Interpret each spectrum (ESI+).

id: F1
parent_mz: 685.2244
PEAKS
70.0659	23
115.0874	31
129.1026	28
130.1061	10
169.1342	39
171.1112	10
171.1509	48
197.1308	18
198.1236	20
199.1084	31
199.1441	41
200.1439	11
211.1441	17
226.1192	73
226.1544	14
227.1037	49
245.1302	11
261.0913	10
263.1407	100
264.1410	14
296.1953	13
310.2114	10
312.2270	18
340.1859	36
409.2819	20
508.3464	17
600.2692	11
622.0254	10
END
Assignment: Low-mass fragments fit 169.1342 C9H17N2O+, 115.0874 C5H11N2O+, 70.0659 C4H8N+. Commonly read as 70.0659 (proline immonium), though other structures fit. Retention 246 s.

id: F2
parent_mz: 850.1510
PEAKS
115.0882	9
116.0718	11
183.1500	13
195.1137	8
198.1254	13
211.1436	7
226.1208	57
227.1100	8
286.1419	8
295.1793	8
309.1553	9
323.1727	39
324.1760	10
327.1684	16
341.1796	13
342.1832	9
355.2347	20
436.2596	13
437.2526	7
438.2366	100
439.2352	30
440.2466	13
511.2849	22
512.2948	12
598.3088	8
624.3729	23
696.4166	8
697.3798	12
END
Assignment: Low-mass fragments fit 116.0718 C5H10NO2+. Retention 254 s.

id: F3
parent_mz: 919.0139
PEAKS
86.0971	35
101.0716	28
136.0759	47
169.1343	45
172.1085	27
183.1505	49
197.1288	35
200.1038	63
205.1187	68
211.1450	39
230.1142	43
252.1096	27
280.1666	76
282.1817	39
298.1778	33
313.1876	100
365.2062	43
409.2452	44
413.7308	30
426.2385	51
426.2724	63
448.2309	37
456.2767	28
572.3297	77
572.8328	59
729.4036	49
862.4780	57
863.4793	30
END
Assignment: Low-mass fragments fit 169.1343 C9H17N2O+, 101.0716 C4H9N2O+, 86.0971 C5H12N+. Commonly read as 86.0971 (leucine or isoleucine immonium), though other structures fit. Retention 257 s.

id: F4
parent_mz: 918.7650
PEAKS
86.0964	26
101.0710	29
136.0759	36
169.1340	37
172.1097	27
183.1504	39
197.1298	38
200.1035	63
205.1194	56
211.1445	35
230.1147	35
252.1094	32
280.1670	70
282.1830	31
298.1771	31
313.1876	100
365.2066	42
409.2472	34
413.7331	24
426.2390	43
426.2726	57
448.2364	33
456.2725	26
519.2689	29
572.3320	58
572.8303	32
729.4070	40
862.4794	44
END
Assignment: Low-mass fragments fit 101.0710 C4H9N2O+, 86.0964 C5H12N+. Commonly read as 86.0964 (leucine or isoleucine immonium), though other structures fit. Retention 259 s.

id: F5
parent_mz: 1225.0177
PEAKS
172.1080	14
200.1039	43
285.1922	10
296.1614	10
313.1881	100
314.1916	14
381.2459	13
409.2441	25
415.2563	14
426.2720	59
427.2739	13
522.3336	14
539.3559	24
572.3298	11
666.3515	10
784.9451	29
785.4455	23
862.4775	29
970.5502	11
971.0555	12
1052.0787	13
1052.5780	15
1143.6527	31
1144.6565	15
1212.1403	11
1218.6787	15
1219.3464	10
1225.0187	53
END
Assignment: Low-mass fragments fit 172.1080 C7H14N3O2+. Retention 259 s.

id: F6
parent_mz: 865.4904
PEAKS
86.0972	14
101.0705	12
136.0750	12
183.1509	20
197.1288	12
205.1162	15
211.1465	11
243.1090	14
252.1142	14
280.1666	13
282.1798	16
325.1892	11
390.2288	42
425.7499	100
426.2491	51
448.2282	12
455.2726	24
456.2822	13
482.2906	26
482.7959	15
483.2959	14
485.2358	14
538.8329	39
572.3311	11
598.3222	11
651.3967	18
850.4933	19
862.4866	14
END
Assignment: Low-mass fragments fit 101.0705 C4H9N2O+, 86.0972 C5H12N+. Retention 262 s.

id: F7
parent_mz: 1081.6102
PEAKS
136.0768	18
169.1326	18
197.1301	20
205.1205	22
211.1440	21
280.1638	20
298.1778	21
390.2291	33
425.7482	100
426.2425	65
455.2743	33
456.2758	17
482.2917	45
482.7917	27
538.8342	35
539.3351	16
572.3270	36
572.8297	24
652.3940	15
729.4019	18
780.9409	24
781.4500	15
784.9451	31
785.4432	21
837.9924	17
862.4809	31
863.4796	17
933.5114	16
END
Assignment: Low-mass fragments fit 136.0768 C8H10NO+. Commonly read as 136.0768 (tyrosine immonium), though other structures fit. Retention 264 s.

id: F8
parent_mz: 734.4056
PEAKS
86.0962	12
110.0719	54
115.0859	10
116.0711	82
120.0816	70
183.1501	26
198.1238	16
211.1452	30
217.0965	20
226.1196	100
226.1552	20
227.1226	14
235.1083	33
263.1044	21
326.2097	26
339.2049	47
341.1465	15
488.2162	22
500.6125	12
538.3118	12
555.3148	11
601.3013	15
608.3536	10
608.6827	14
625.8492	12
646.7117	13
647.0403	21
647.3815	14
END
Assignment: Low-mass fragments fit 120.0816 C8H10N+, 116.0711 C5H10NO2+, 86.0962 C5H12N+. Commonly read as 120.0816 (phenylalanine immonium), though other structures fit. Retention 267 s.

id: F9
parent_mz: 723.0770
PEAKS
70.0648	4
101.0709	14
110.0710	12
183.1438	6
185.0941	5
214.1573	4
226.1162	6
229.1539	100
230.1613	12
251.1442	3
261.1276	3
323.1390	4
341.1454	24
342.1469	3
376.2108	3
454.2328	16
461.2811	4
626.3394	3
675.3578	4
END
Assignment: Low-mass fragments fit 110.0710 C5H8N3+, 101.0709 C4H9N2O+. Retention 273 s.

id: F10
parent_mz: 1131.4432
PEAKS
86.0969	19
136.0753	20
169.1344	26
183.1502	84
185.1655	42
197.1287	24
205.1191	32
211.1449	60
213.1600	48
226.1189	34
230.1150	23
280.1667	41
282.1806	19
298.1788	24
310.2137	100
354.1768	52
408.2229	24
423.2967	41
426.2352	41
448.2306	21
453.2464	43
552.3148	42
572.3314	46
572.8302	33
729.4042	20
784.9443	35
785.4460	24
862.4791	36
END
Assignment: Low-mass fragments fit 169.1344 C9H17N2O+, 86.0969 C5H12N+. Commonly read as 86.0969 (leucine or isoleucine immonium), though other structures fit. Retention 276 s.

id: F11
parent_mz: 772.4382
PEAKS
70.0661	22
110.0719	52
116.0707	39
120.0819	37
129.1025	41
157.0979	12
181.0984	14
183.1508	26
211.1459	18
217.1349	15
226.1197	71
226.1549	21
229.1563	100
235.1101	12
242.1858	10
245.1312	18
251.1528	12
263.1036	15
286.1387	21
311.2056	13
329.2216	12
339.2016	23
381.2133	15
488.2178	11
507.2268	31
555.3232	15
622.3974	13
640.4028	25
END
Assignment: Low-mass fragments fit 120.0819 C8H10N+, 116.0707 C5H10NO2+, 70.0661 C4H8N+. Commonly read as 120.0819 (phenylalanine immonium), 70.0661 (proline immonium), though other structures fit. Retention 278 s.

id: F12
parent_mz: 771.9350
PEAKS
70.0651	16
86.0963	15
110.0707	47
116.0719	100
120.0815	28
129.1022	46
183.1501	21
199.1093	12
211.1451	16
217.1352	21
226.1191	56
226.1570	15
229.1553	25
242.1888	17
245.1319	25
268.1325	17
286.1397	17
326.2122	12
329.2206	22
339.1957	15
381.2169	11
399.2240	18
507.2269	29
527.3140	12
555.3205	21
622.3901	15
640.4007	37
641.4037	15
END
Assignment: Low-mass fragments fit 120.0815 C8H10N+, 110.0707 C5H8N3+, 86.0963 C5H12N+, 70.0651 C4H8N+. Commonly read as 120.0815 (phenylalanine immonium), 110.0707 (histidine immonium), 70.0651 (proline immonium), though other structures fit. Retention 280 s.

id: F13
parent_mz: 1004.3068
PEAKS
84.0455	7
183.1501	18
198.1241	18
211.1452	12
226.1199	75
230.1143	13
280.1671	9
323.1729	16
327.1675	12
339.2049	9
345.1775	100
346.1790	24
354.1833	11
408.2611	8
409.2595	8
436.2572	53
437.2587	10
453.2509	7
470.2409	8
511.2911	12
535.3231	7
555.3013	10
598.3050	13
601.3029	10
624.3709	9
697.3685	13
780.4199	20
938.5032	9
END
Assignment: Low-mass fragments fit 84.0455 C4H6NO+. Retention 290 s.

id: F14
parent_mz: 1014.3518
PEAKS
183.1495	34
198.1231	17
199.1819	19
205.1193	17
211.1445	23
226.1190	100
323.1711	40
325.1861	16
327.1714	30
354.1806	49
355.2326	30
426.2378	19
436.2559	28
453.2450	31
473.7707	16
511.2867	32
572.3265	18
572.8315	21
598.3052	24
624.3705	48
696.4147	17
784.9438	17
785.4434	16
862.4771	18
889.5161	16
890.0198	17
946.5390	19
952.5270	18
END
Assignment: Unassigned. Retention 290 s.

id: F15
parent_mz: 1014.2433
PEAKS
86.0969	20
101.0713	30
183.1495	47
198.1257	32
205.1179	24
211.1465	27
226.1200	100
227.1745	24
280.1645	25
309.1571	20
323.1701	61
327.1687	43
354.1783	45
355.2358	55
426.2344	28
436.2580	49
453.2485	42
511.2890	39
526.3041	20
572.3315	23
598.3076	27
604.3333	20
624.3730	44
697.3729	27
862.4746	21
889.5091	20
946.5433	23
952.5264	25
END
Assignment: Low-mass fragments fit 101.0713 C4H9N2O+, 86.0969 C5H12N+. Commonly read as 86.0969 (leucine or isoleucine immonium), though other structures fit. Retention 291 s.

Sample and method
Species: Homo sapiens
Mass spectrometer: maXis
Study design: Human breast milk from mothers of late preterm infants was profiled by untargeted metabolomics.
Preparation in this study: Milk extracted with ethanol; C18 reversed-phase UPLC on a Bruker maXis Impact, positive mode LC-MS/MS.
Extract: ethanol
Material: breast milk
Clinical group: healthy
Method: C18 RP-UPLC, positive mode, Bruker maXis Impact
